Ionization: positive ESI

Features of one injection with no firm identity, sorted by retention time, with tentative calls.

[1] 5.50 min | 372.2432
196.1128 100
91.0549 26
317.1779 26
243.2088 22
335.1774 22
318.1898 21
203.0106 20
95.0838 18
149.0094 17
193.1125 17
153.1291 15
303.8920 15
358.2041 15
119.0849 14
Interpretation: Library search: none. Formula: undetermined. By mass alone: 119.0849 C9H11+, 91.0549 C7H7+. Possible markers: 91.0549 (benzyl or tropylium).

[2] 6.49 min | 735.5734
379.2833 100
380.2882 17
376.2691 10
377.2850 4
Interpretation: Tentative composition C42H80NaO8+.

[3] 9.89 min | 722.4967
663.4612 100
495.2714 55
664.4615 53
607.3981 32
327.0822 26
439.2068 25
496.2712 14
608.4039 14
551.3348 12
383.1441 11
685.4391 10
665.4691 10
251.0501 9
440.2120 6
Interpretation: Tentative composition C44H69NO5P+.
